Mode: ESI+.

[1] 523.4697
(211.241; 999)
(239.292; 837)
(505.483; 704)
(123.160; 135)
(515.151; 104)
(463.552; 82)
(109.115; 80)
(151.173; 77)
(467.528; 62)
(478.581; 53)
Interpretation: Ion formula C33H63O4+; adduct and structure open. This scan alone may not settle the call. tR 2874 s.

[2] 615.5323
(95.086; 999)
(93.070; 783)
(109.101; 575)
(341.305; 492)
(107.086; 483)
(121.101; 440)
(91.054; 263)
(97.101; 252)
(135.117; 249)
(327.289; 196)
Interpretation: Tentative composition C40H71O4+. Likely class: Glycerolipids. tR 3120 s.
Fragment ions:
91.054: C7H7+
93.070: C7H9+
95.086: C7H11+
97.101: C7H13+
107.086: C8H11+
109.101: C8H13+
121.101: C9H13+
135.117: C10H15+
327.289: C20H39O3+
341.305: C21H41O3+

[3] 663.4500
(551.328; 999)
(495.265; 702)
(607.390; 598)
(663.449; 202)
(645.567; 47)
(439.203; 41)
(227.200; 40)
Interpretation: [M+H]+ of C42H63O4P, probably Tris(2,4-di-tert-butylphenyl)phosphate, CC(C)(C)c1ccc(OP(=O)(Oc2ccc(C(C)(C)C)cc2C(C)(C)C)Oc2ccc(C(C)(C)C)cc2C(C)(C)C)c(C(C)(C)C)c1. Likely class: Organic phosphoric acids and derivatives. tR 1748 s.
Ranked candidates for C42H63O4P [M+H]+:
79% Tris(2,4-di-tert-butylphenyl)phosphate, CC(C)(C)c1ccc(OP(=O)(Oc2ccc(C(C)(C)C)cc2C(C)(C)C)Oc2ccc(C(C)(C)C)cc2C(C)(C)C)c(C(C)(C)C)c1
4% tris(3,5-ditert-butylphenyl) phosphate, CC(C)(C)c1cc(OP(=O)(Oc2cc(C(C)(C)C)cc(C(C)(C)C)c2)Oc2cc(C(C)(C)C)cc(C(C)(C)C)c2)cc(C(C)(C)C)c1
17% not listed
Fragment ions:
439.203: C26H32O4P+
495.265: C30H40O4P+ (loss of C12H24)
551.328: C34H48O4P+ (loss of C8H16)
607.390: C38H56O4P+ (loss of C4H8)
663.449: precursor

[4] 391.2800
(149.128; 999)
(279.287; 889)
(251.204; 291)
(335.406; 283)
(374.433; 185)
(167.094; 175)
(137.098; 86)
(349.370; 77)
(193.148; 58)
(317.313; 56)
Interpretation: Tentative composition C22H40NaO4+. This scan alone may not settle the call. Much of the strong signal is not assigned to this ion. tR 1597 s.

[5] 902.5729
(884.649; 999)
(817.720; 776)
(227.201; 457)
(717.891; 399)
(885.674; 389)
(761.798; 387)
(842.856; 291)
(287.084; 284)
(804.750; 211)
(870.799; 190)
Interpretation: Tentative composition C47H85NO13P+. Much of the strong signal is not assigned to this ion. tR 2833 s.

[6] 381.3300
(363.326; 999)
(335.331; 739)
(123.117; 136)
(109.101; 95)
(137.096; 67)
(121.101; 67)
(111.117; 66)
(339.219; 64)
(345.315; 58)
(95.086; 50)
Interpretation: Fragments with one fitting formula: 137.096 C9H13O+, 123.117 C9H15+, 121.101 C9H13+, 111.117 C8H15+, 109.101 C8H13+, 95.086 C7H11+. Formula: undetermined. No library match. tR 1608 s.

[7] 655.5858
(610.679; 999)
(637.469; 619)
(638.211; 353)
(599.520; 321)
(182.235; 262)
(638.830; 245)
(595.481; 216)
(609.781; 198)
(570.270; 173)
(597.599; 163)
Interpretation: Reads as inorganic or metal-containing ion. tR 1802 s.

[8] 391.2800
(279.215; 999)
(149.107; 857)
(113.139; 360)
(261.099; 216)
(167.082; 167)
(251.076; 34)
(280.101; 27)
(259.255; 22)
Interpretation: Fragments with one fitting formula: 167.082 C8H11N2O2+, 149.107 C9H13N2+. Formula: undetermined. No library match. tR 3140 s.

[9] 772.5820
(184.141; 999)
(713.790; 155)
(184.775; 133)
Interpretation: Tentative composition C43H83NO8P+. Much of the strong signal is not assigned to this ion. tR 3357 s.

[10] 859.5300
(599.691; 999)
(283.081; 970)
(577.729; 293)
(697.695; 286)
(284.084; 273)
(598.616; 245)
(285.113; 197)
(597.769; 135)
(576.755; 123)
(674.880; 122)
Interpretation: Tentative composition C50H76NaO10+. Much of the strong signal is not assigned to this ion. tR 2801 s.

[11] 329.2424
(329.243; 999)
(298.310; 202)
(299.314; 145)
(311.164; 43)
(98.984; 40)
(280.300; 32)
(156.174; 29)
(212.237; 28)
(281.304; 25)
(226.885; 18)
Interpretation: Fragments with one fitting formula: 156.174 C10H22N+. Formula: undetermined. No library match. tR 1977 s.

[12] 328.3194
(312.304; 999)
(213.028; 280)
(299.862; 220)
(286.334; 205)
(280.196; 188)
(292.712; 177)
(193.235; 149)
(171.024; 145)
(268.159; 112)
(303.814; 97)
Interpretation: Ion formula C20H42NO2+; adduct and structure open. This scan alone may not settle the call. Much of the strong signal is not assigned to this ion. tR 1766 s.

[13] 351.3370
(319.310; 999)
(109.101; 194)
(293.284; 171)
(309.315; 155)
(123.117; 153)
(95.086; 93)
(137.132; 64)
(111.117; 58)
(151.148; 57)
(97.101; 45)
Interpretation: Mass differences fit CH4O to 319.310. Fragments with one fitting formula: 151.148 C11H19+, 137.132 C10H17+, 123.117 C9H15+, 111.117 C8H15+, 109.101 C8H13+, 95.086 C7H11+. Ranked ion formulas (unconfirmed): C22H43N2O+ 0.45. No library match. tR 1628 s.

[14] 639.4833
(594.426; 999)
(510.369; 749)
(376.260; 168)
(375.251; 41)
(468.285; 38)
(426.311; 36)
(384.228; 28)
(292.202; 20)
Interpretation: Mass differences fit C2H7N to 594.426. Ranked ion formulas (unconfirmed): C38H63N4O4+ 0.17. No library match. tR 1711 s.

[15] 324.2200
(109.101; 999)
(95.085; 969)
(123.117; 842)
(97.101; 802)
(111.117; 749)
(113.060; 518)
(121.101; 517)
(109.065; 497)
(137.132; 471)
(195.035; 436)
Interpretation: Fragments with one fitting formula: 137.132 C10H17+, 123.117 C9H15+, 121.101 C9H13+, 113.060 C6H9O2+, 111.117 C8H15+, 109.101 C8H13+, 109.065 C7H9O+, 97.101 C7H13+, 95.085 C7H11+. Ranked ion formulas (unconfirmed): C15H34NO4S+ 0.10. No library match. tR 1872 s.

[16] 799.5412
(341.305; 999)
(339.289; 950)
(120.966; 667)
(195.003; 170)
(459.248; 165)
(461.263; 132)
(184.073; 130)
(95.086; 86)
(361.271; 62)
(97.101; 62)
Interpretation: Tentative composition C42H81NaO10P+. tR 3148 s.
Fragment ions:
95.086: C7H11+
97.101: C7H13+
184.073: C9H12O4+•
195.003: C3H9NaO6P+
339.289: C21H39O3+
341.305: C21H41O3+
361.271: C21H38NaO3+
459.248: C21H41NaO7P+
461.263: C21H43NaO7P+

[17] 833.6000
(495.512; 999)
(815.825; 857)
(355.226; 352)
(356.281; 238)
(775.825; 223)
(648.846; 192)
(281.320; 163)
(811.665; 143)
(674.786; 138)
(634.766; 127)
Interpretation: Tentative composition C44H86N2O10P+. This ion alone may not settle the call. tR 2937 s.

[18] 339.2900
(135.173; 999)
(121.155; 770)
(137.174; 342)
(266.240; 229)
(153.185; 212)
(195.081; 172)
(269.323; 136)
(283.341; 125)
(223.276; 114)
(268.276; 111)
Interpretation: Tentative composition C21H39O3+. This scan alone may not settle the call. Much of the strong signal is not assigned to this ion. tR 2744 s.

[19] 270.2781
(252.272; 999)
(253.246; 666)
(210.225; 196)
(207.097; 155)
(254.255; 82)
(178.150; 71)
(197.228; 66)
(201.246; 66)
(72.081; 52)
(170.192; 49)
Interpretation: Tentative composition C17H36NO+. Much of the strong signal is not assigned to this ion. tR 1603 s.

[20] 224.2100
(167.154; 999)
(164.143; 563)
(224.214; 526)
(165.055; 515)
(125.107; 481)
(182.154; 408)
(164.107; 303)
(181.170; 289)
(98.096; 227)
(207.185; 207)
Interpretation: Fragments with one fitting formula: 167.154 C10H19N2+, 164.143 C11H18N+, 98.096 C6H12N+. Formula: undetermined. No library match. tR 2426 s.

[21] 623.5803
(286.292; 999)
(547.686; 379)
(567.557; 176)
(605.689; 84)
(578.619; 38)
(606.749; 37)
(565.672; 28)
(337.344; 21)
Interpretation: Reads as inorganic or metal-containing ion. tR 2564 s.

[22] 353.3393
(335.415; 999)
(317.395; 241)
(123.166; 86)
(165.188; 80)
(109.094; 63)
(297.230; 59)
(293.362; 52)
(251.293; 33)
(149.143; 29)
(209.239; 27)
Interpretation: Ion formula C23H45O2+; adduct and structure open. This scan alone may not settle the call. Much of the strong signal is not assigned to this ion. tR 1747 s.

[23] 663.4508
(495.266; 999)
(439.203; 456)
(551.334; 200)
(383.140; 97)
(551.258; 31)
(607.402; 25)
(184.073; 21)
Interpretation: [M+H]+ of C42H63O4P; probably Tris(2,4-di-tert-butylphenyl)phosphate, CC(C)(C)c1ccc(OP(=O)(Oc2ccc(C(C)(C)C)cc2C(C)(C)C)Oc2ccc(C(C)(C)C)cc2C(C)(C)C)c(C(C)(C)C)c1 or a near isomer. tR 2419 s.
Ranked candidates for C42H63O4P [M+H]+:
43% Tris(2,4-di-tert-butylphenyl)phosphate, CC(C)(C)c1ccc(OP(=O)(Oc2ccc(C(C)(C)C)cc2C(C)(C)C)Oc2ccc(C(C)(C)C)cc2C(C)(C)C)c(C(C)(C)C)c1
3% tris(3,5-ditert-butylphenyl) phosphate, CC(C)(C)c1cc(OP(=O)(Oc2cc(C(C)(C)C)cc(C(C)(C)C)c2)Oc2cc(C(C)(C)C)cc(C(C)(C)C)c2)cc(C(C)(C)C)c1
54% not listed
Fragment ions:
383.140: C22H24O4P+
439.203: C26H32O4P+
495.266: C30H40O4P+ (loss of C12H24)

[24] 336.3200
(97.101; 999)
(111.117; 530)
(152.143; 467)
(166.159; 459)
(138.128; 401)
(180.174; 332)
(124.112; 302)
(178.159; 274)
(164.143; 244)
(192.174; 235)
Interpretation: Fragments with one fitting formula: 124.112 C8H14N+, 111.117 C8H15+, 97.101 C7H13+. Formula: undetermined. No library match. tR 1748 s.

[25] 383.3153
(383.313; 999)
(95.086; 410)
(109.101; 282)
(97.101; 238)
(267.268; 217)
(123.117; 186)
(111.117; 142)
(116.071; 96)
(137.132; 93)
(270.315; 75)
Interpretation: Fragments with one fitting formula: 137.132 C10H17+, 123.117 C9H15+, 116.071 C5H10NO2+, 111.117 C8H15+, 109.101 C8H13+, 97.101 C7H13+, 95.086 C7H11+. Formula: undetermined. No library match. tR 2113 s.

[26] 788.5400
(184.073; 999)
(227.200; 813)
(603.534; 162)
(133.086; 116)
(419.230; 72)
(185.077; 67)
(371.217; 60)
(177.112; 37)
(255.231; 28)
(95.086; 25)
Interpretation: Likely the lipid PS 36:2 (C42H78NO10P, [M+H]+). tR 1587 s.
Fragment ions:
184.073: C5H15NO4P+
227.200: C14H27O2+
603.534: C39H71O4+ (loss of C3H8NO6P)

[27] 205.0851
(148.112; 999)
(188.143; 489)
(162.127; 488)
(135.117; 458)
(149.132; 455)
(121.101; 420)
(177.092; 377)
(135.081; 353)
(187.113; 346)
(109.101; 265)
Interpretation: Tentative composition C12H13O3+. This spectrum alone may not be enough to confirm it. tR 2464 s.

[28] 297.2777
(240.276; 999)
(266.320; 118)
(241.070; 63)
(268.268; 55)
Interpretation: Tentative composition C19H37O2+. Much of the strong signal is not assigned to this ion. tR 1630 s.

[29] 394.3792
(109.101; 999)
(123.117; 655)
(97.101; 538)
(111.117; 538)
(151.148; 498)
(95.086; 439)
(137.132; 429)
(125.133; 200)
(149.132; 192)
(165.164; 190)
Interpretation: Fragments with one fitting formula: 165.164 C12H21+, 151.148 C11H19+, 149.132 C11H17+, 137.132 C10H17+, 125.133 C9H17+, 123.117 C9H15+, 111.117 C8H15+, 109.101 C8H13+, 97.101 C7H13+, 95.086 C7H11+. Ranked ion formulas (unconfirmed): C24H48N3O+ 0.16. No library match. tR 1845 s.

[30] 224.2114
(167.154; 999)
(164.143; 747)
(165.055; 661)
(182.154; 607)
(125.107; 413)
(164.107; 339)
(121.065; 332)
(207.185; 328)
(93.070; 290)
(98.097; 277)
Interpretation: Ion C13H26N3+, likely [M+H]+ of C13H25N3; structure open. This scan alone may not settle the call. tR 2665 s.
Fragment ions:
93.070: C7H9+ (loss of C6H17N3)
98.097: C6H12N+ (loss of C7H14N2)
125.107: C7H13N2+ (loss of C6H13N)
164.143: C11H18N+ (loss of C2H8N2)
167.154: C10H19N2+ (loss of C3H7N)
207.185: C13H23N2+ (loss of NH3)

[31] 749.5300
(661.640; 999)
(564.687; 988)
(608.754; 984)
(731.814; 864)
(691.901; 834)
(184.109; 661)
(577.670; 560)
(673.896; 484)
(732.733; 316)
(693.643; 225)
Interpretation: Tentative composition C40H78O10P+. This ion alone may not settle the call. Much of the strong signal is not assigned to this ion. tR 3060 s.

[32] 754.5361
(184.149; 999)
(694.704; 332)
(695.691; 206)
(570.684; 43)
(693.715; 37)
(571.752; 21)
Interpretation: Tentative composition C42H77NO8P+. Much of the strong signal is not assigned to this ion. tR 2968 s.

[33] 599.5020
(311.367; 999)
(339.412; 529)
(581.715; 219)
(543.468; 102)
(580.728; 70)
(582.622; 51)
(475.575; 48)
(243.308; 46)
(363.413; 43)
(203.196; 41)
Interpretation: Tentative composition C39H67O4+. tR 2784 s.
Fragment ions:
311.367: C22H47+

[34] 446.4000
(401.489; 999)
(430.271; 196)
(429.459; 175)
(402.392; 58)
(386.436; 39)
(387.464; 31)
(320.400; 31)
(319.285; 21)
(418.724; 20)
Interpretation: Tentative composition C29H52NO2+. This scan alone may not settle the call. Much of the strong signal is not assigned to this ion. tR 1821 s.

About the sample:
Organism: Homo sapiens
Mass spectrometer: LTQ Orbitrap Velos
Study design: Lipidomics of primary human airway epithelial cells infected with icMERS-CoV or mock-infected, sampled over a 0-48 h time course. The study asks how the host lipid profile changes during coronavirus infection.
Treatment: icMERS-CoV infection
Time: 0 h
Method: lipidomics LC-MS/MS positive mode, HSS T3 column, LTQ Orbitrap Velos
Material: primary human airway epithelial cells
Dataset: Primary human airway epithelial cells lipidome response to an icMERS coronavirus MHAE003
